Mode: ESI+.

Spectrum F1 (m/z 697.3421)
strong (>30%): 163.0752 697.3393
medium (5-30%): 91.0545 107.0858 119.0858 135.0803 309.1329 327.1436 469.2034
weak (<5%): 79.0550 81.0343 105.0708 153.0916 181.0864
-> Tentatively the lipid MGDG 24:4;O4 (C33H54O14, [M+Na]+). Another ion of the same compound would help confirm this. Confidence 0.53. Retention time: 254 s.
Peak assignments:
91.0545 C7H7+
107.0858 C8H11+
119.0858 C9H11+
135.0803 C9H11O+
153.0916 C9H13O2+
163.0752 C10H11O2+
181.0864 C10H13O3+
309.1329 C16H21O6+
327.1436 C16H23O7+
697.3393 C33H54NaO14+ (precursor)

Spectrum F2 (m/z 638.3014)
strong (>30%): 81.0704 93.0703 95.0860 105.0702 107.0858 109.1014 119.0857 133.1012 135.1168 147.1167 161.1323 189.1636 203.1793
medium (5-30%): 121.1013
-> Likely formula C28H44O15 ([M+NH4]+, ion C28H48NO15+). Confidence 0.74. Retention time: 254 s.
Peak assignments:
81.0704 C6H9+
93.0703 C7H9+
95.0860 C7H11+
105.0702 C8H9+
107.0858 C8H11+
109.1014 C8H13+
119.0857 C9H11+
121.1013 C9H13+
133.1012 C10H13+
135.1168 C10H15+
147.1167 C11H15+
161.1323 C12H17+
189.1636 C14H21+
203.1793 C15H23+

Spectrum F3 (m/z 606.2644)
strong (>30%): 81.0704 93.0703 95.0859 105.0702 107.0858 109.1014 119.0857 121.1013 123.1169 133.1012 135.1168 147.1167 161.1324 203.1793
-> Small ions: 161.1324 C12H17+, 147.1167 C11H15+, 135.1168 C10H15+, 133.1012 C10H13+, 123.1169 C9H15+, 121.1013 C9H13+, 119.0857 C9H11+, 109.1014 C8H13+, 107.0858 C8H11+, 105.0702 C8H9+, 95.0859 C7H11+, 93.0703 C7H9+, 81.0704 C6H9+. Formula: undetermined. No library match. Retention time: 255 s.

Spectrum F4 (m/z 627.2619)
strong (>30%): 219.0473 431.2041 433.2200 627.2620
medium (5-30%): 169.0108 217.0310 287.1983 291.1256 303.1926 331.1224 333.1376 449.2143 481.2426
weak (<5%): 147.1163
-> Ion formula probably C28H44NaO14+. A better scan would help confirm this. Confidence 0.73. Retention time: 259 s.
Peak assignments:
147.1163 C11H15+
169.0108 C5H6NaO5+
219.0473 C6H12NaO7+
287.1983 C17H28NaO2+
303.1926 C17H28NaO3+
431.2041 C22H32NaO7+ (C6H12O7 lost)
433.2200 C22H34NaO7+ (C6H10O7 lost)
449.2143 C22H34NaO8+ (C6H10O6 lost)
627.2620 C28H44NaO14+ (precursor)

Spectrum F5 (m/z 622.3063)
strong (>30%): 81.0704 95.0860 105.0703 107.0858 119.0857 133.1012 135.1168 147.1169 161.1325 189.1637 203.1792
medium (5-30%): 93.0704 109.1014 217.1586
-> Ion formula probably C28H48NO14+. Confidence 0.58. Retention time: 260 s.
Peak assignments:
81.0704 C6H9+
93.0704 C7H9+
95.0860 C7H11+
105.0703 C8H9+
107.0858 C8H11+
109.1014 C8H13+
119.0857 C9H11+
133.1012 C10H13+
135.1168 C10H15+
147.1169 C11H15+
161.1325 C12H17+
189.1637 C14H21+
203.1792 C15H23+
217.1586 C15H21O+

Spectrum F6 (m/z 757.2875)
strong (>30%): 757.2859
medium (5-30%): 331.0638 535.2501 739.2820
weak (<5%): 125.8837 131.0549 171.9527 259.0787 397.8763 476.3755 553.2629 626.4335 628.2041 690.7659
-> Ion formula probably C33H50NaO18+. A better scan would help confirm this. Retention time: 260 s.

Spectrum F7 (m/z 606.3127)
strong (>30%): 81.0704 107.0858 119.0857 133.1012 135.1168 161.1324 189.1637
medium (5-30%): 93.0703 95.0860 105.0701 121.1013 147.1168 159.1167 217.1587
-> Ion formula probably C28H48NO13+. Confidence 0.50. Retention time: 260 s.
Peak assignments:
81.0704 C6H9+
93.0703 C7H9+
95.0860 C7H11+
105.0701 C8H9+
107.0858 C8H11+
119.0857 C9H11+
121.1013 C9H13+
133.1012 C10H13+
135.1168 C10H15+
147.1168 C11H15+
159.1167 C12H15+
161.1324 C12H17+
189.1637 C14H21+
217.1587 C15H21O+

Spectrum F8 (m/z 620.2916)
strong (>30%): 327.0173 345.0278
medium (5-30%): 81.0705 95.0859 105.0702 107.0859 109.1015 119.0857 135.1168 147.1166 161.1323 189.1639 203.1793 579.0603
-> Likely formula C28H42O14 ([M+NH4]+, ion C28H46NO14+). A better scan would help confirm this. Confidence 0.78. Retention time: 261 s.
Peak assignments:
81.0705 C6H9+
95.0859 C7H11+
105.0702 C8H9+
107.0859 C8H11+
109.1015 C8H13+
119.0857 C9H11+
135.1168 C10H15+
147.1166 C11H15+
161.1323 C12H17+
189.1639 C14H21+
203.1793 C15H23+

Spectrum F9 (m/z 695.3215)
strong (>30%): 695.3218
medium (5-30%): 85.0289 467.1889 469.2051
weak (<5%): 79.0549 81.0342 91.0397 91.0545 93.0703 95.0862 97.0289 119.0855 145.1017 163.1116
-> Ion formula probably C33H52NaO14+. Confidence 0.56. Retention time: 264 s.
Peak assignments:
79.0549 C6H7+
81.0342 C5H5O+
85.0289 C4H5O2+
91.0397 C3H7O3+
91.0545 C7H7+
93.0703 C7H9+
95.0862 C7H11+
97.0289 C5H5O2+
119.0855 C9H11+
145.1017 C11H13+
163.1116 C11H15O+
467.1889 C21H32NaO10+
469.2051 C21H34NaO10+
695.3218 C33H52NaO14+ (precursor)

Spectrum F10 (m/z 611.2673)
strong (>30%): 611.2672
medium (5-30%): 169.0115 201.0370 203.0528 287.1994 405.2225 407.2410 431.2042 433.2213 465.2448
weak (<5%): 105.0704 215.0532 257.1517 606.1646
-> Likely formula C28H44O13 ([M+Na]+, ion C28H44NaO13+). Confidence 0.86. Retention time: 265 s.
Peak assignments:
105.0704 C8H9+
169.0115 C5H6NaO5+
201.0370 C6H10NaO6+
203.0528 C6H12NaO6+
215.0532 C7H12NaO6+
257.1517 C15H22NaO2+
287.1994 C17H28NaO2+
407.2410 C21H36NaO6+
431.2042 C22H32NaO7+ (C6H12O6 lost)
611.2672 C28H44NaO13+ (precursor)

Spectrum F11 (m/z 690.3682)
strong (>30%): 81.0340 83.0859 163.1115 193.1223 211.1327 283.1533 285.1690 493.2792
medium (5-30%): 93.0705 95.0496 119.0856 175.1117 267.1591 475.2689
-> Tentatively the lipid MGDG 24:5;O4 (C33H52O14, [M+NH4]+). Confidence 0.51. Retention time: 266 s.
Peak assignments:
81.0340 C5H5O+
83.0859 C6H11+
93.0705 C7H9+
95.0496 C6H7O+
119.0856 C9H11+
163.1115 C11H15O+
175.1117 C12H15O+
193.1223 C12H17O2+
211.1327 C12H19O3+
267.1591 C15H23O4+
283.1533 C15H23O5+
285.1690 C15H25O5+
493.2792 C27H41O8+ (C6H15NO6 lost)

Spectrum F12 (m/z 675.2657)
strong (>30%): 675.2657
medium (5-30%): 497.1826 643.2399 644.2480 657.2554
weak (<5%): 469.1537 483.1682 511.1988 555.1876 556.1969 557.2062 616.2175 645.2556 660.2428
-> Ion formula probably C35H39N4O10+. A better scan would help confirm this. Confidence 0.72. Retention time: 266 s.
Peak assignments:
469.1537 C28H23NO6+•
483.1682 C29H25NO6+•
497.1826 C28H25N4O5+ (C7H14O5 lost)
511.1988 C29H27N4O5+ (C6H12O5 lost)
555.1876 C30H27N4O7+ (C5H12O3 lost)
556.1969 C32H30NO8+ (C3H9N3O2 lost)
557.2062 C32H31NO8+•
616.2175 C34H34NO10+ (CH5N3 lost)
643.2399 C34H35N4O9+ (CH4O lost)
644.2480 C34H36N4O9+•
645.2556 C34H37N4O9+ (CH2O lost)
657.2554 C35H37N4O9+ (H2O lost)
660.2428 C34H36N4O10+•
675.2657 C35H39N4O10+ (precursor)

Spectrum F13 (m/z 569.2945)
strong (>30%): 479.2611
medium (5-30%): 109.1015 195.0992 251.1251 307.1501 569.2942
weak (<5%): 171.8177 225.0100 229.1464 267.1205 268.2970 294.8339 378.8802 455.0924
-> Ion formula probably C27H46NaO11+. Another ion of the same compound would help confirm this. Confidence 0.50. Retention time: 266 s.
Peak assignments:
109.1015 C8H13+
195.0992 C9H16NaO3+
251.1251 C12H20NaO4+
479.2611 C24H40NaO8+ (C3H6O3 lost)
569.2942 C27H46NaO11+ (precursor)

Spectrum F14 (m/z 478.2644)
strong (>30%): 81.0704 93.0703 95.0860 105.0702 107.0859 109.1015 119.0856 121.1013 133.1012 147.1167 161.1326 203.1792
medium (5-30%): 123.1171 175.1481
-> Ion formula probably C22H40NO10+. Confidence 0.50. Retention time: 268 s.
Peak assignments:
81.0704 C6H9+
93.0703 C7H9+
95.0860 C7H11+
105.0702 C8H9+
107.0859 C8H11+
109.1015 C8H13+
119.0856 C9H11+
121.1013 C9H13+
123.1171 C9H15+
133.1012 C10H13+
147.1167 C11H15+
161.1326 C12H17+
175.1481 C13H19+
203.1792 C15H23+

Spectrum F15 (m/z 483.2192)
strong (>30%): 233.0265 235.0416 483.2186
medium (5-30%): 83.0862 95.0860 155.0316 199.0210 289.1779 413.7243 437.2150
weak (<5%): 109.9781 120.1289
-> Ion formula probably C22H36NaO10+. Another ion of the same compound would help confirm this. Confidence 0.81. Retention time: 268 s.
Peak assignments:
83.0862 C6H11+
95.0860 C7H11+
155.0316 C5H8NaO4+
199.0210 C6H8NaO6+
233.0265 C6H10NaO8+
289.1779 C16H26NaO3+ (C6H10O7 lost)
437.2150 C21H34NaO8+ (CH2O2 lost)
483.2186 C22H36NaO10+ (precursor)

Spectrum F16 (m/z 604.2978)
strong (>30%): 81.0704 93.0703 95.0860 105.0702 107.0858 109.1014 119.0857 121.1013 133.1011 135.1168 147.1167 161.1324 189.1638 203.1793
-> Ion formula probably C28H46NO13+. Another ion of the same compound would help confirm this. Confidence 0.66. Retention time: 274 s.
Peak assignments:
81.0704 C6H9+
93.0703 C7H9+
95.0860 C7H11+
105.0702 C8H9+
107.0858 C8H11+
109.1014 C8H13+
119.0857 C9H11+
121.1013 C9H13+
133.1011 C10H13+
135.1168 C10H15+
147.1167 C11H15+
161.1324 C12H17+
189.1638 C14H21+
203.1793 C15H23+

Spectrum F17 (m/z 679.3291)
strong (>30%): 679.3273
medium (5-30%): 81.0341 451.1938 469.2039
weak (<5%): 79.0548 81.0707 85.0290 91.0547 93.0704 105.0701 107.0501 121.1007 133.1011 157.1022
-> Ion formula probably C33H52NaO13+. Confidence 0.59. Retention time: 275 s.
Peak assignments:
79.0548 C6H7+
81.0341 C5H5O+
81.0707 C6H9+
85.0290 C4H5O2+
91.0547 C7H7+
93.0704 C7H9+
105.0701 C8H9+
107.0501 C7H7O+
121.1007 C9H13+
133.1011 C10H13+
157.1022 C12H13+
451.1938 C21H32NaO9+
469.2039 C21H34NaO10+
679.3273 C33H52NaO13+ (precursor)

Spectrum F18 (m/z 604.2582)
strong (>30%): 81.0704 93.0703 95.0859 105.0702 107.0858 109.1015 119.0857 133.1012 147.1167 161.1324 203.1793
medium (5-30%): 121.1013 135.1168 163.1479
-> Likely formula C27H38O14 ([M+NH4]+, ion C27H42NO14+). Confidence 0.78. Retention time: 275 s.
Peak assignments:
81.0704 C6H9+
93.0703 C7H9+
95.0859 C7H11+
105.0702 C8H9+
107.0858 C8H11+
109.1015 C8H13+
119.0857 C9H11+
121.1013 C9H13+
133.1012 C10H13+
135.1168 C10H15+
147.1167 C11H15+
161.1324 C12H17+
163.1479 C12H19+
203.1793 C15H23+

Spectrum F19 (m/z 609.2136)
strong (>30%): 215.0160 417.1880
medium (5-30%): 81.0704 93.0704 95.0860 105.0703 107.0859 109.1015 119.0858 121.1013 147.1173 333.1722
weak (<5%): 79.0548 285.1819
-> Ion formula probably C27H38NaO14+. Another ion of the same compound would help confirm this. Confidence 0.63. Retention time: 278 s.
Peak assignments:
79.0548 C6H7+
81.0704 C6H9+
93.0704 C7H9+
95.0860 C7H11+
105.0703 C8H9+
107.0859 C8H11+
109.1015 C8H13+
119.0858 C9H11+
121.1013 C9H13+
147.1173 C11H15+
215.0160 C6H8NaO7+
285.1819 C17H26NaO2+
417.1880 C21H30NaO7+ (C6H8O7 lost)

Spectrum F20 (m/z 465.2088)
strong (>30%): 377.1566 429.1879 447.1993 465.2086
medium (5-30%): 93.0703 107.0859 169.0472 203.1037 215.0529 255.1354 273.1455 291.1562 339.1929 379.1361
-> Likely formula C22H34O9 ([M+Na]+, ion C22H34NaO9+). Confidence 0.88. Retention time: 278 s.
Peak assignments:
93.0703 C7H9+
107.0859 C8H11+
169.0472 C6H10NaO4+
203.1037 C11H16NaO2+
215.0529 C7H12NaO6+
255.1354 C15H20NaO2+
273.1455 C15H22NaO3+ (C7H12O6 lost)
291.1562 C15H24NaO4+ (C7H10O5 lost)
339.1929 C20H28NaO3+ (C2H6O6 lost)
377.1566 C18H26NaO7+ (C4H8O2 lost)
379.1361 C17H24NaO8+ (C5H10O lost)
447.1993 C22H32NaO8+ (H2O lost)
465.2086 C22H34NaO9+ (precursor)

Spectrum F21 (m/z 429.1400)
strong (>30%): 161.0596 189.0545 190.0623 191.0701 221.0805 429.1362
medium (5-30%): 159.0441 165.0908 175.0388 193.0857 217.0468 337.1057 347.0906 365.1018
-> Tentative formulas, best first: C20H21N4O7+ (score 0.51, explains 87%). Top candidate: [M+H]+ of C20H20N4O7. If C20H21N4O7+: peaks explained: 221.0805 C12H13O4+, 193.0857 C11H13O3+, 191.0701 C11H11O3+, 189.0545 C11H9O3+, 175.0388 C10H7O3+, 165.0908 C10H13O2+, 161.0596 C10H9O2+, 159.0441 C10H7O2+. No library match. Retention time: 278 s.

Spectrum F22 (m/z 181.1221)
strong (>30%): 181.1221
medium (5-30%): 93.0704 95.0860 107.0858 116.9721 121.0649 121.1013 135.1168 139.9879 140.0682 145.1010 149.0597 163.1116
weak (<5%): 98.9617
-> [M+H]+ of C11H16O2, probably Dihydroactinidiolide, CC1(C)CCCC2(C)OC(=O)C=C12. Confidence 0.88. Retention time: 283 s.
Peak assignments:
93.0704 C7H9+ (C4H8O2 lost)
95.0860 C7H11+ (C4H6O2 lost)
107.0858 C8H11+ (C3H6O2 lost)
121.0649 C8H9O+ (C3H8O lost)
121.1013 C9H13+ (C2H4O2 lost)
135.1168 C10H15+ (CH2O2 lost)
145.1010 C11H13+ (2 H2O lost)
163.1116 C11H15O+ (H2O lost)
181.1221 C11H17O2+ (precursor)
Possible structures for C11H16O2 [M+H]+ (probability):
Dihydroactinidiolide, CC1(C)CCCC2(C)OC(=O)C=C12 88%
not listed 12%

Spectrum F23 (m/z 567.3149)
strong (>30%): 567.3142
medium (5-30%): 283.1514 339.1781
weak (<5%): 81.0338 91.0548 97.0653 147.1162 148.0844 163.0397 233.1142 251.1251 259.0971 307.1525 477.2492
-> Likely formula C28H48O10 ([M+Na]+, ion C28H48NaO10+). A better scan would help confirm this. Confidence 0.82. Retention time: 284 s.
Peak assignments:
81.0338 C5H5O+
91.0548 C7H7+
97.0653 C6H9O+
147.1162 C11H15+
163.0397 C9H7O3+
233.1142 C12H18NaO3+
251.1251 C12H20NaO4+
259.0971 C15H15O4+
283.1514 C13H24NaO5+
307.1525 C15H24NaO5+
339.1781 C16H28NaO6+
567.3142 C28H48NaO10+ (precursor)

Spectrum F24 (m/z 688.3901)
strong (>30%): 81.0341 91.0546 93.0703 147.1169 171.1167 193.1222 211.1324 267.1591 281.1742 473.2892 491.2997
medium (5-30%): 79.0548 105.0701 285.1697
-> Likely formula C34H54O13 ([M+NH4]+, ion C34H58NO13+). Confidence 0.87. Retention time: 285 s.
Peak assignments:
79.0548 C6H7+
81.0341 C5H5O+
91.0546 C7H7+
93.0703 C7H9+
105.0701 C8H9+
147.1169 C11H15+
171.1167 C13H15+
193.1222 C12H17O2+
211.1324 C12H19O3+
267.1591 C15H23O4+
281.1742 C16H25O4+
285.1697 C15H25O5+
491.2997 C28H43O7+ (C6H15NO6 lost)

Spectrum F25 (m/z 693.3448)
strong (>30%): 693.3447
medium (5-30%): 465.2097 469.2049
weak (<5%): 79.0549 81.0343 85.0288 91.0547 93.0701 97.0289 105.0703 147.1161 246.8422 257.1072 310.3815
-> Ion formula probably C34H54NaO13+. Confidence 0.63. Retention time: 285 s.
Peak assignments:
79.0549 C6H7+
81.0343 C5H5O+
85.0288 C4H5O2+
91.0547 C7H7+
93.0701 C7H9+
97.0289 C5H5O2+
105.0703 C8H9+
147.1161 C11H15+
465.2097 C22H34NaO9+
469.2049 C21H34NaO10+
693.3447 C34H54NaO13+ (precursor)

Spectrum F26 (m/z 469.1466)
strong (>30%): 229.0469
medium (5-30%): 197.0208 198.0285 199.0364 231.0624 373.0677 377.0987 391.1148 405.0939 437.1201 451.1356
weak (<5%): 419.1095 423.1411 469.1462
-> Ion formula probably C23H26NaO9+. May be an in-source fragment. Confidence 0.77. Retention time: 286 s.
Peak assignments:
197.0208 C10H6NaO3+
198.0285 C10H7NaO3+•
199.0364 C10H8NaO3+
229.0469 C11H10NaO4+
231.0624 C11H12NaO4+
391.1148 C21H20NaO6+ (C2H6O3 lost)
437.1201 C22H22NaO8+ (CH4O lost)
451.1356 C23H24NaO8+ (H2O lost)
469.1462 C23H26NaO9+ (precursor)

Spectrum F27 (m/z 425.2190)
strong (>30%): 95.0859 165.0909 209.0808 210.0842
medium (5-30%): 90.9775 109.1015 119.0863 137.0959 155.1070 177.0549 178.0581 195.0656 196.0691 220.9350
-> Small ions: 155.1070 C9H15O2+, 137.0959 C9H13O+, 109.1015 C8H13+, 95.0859 C7H11+. Formula: undetermined. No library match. Retention time: 287 s.

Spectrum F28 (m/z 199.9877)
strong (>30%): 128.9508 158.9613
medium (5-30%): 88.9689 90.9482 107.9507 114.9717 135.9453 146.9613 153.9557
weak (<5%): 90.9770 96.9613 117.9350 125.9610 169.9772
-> Likely inorganic or metal-containing ion. Confidence 0.80. Retention time: 293 s.

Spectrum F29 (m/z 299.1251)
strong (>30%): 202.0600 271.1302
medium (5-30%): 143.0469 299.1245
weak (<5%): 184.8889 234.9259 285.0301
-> Losses from the precursor: CO to 271.1302. Tentative formulas, best first: C11H24O7P+ (score 0.27, explains 80%); C16H20NaO4+ (score 0.19, explains 80%). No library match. Retention time: 294 s.

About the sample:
Source: Stachytarpheta cayennensis
MS platform: Q Exactive
Latitude and longitude as deposited: 21.63 N, 158.05 W
Extract: methanol-water (4:1)
Method: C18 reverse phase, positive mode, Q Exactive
Material: plant
Project: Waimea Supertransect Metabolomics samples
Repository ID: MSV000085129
